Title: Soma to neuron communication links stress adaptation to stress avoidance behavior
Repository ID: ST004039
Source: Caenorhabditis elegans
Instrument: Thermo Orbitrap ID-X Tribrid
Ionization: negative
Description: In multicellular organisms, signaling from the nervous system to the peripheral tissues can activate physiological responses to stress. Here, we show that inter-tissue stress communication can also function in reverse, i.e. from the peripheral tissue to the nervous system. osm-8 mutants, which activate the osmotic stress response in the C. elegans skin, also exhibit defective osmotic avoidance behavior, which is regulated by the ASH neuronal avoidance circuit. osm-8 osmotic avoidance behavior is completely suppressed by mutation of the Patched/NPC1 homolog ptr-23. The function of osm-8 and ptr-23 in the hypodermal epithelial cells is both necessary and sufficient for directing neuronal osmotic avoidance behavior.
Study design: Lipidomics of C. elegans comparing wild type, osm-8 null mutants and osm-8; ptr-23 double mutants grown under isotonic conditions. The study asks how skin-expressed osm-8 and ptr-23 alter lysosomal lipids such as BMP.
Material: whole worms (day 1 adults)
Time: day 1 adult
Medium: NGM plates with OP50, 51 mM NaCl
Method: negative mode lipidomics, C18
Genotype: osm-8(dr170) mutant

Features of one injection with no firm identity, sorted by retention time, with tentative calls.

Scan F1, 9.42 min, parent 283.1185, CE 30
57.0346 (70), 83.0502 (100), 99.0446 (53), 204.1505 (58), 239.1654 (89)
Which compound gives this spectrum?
Ion formula probably C14H19O6-. This scan alone may not settle the call. The spectrum may be mixed.
Peaks: 99.0446 C5H7O2-; 83.0502 C5H7O-; 57.0346 C3H5O-

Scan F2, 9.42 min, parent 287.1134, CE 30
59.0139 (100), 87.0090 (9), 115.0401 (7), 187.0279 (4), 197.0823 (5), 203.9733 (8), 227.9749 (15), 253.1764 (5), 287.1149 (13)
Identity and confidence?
Ion formula probably C13H19O7-.
Peaks: 287.1149 precursor; 197.0823 C10H13O4- (C3H6O3 lost); 115.0401 C5H7O3-; 87.0090 C3H3O3-; 59.0139 C2H3O2-

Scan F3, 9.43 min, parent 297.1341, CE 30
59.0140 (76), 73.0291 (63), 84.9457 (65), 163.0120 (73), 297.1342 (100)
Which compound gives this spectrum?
Ion formula probably C15H21O6-. The spectrum may be mixed.
Peaks: 297.1342 precursor; 73.0291 C3H5O2-; 59.0140 C2H3O2-

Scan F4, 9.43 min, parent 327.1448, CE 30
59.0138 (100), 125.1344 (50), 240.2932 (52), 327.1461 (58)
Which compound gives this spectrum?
Ion formula probably C16H23O7-. This scan alone may not settle the call. The spectrum may be mixed.
Peaks: 327.1461 precursor; 125.1344 C9H17-; 59.0138 C2H3O2-

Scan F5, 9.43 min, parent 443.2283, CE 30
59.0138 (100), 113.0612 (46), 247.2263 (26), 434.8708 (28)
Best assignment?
Ion formula probably C22H35O9-. This ion alone may not settle the call. The spectrum may be mixed.
Peaks: 113.0612 C6H9O2-; 59.0138 C2H3O2-

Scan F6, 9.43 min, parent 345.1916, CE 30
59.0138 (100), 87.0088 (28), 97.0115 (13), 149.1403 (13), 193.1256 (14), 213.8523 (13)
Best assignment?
The ion is C17H29O7-. This scan alone may not settle the call. The spectrum may be mixed.
Peaks: 87.0088 C3H3O3-; 59.0138 C2H3O2-

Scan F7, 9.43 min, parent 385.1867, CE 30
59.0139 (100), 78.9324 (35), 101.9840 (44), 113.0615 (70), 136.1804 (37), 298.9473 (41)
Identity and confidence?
Ion formula probably C19H29O8-. This scan alone may not settle the call. The spectrum may be mixed.
Peaks: 113.0615 C6H9O2-; 59.0139 C2H3O2-

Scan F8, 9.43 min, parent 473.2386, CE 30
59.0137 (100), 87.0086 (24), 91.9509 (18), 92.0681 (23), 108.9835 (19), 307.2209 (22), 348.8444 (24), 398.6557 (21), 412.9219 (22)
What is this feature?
Ion formula probably C23H37O10-. This scan alone may not settle the call. The spectrum may be mixed.
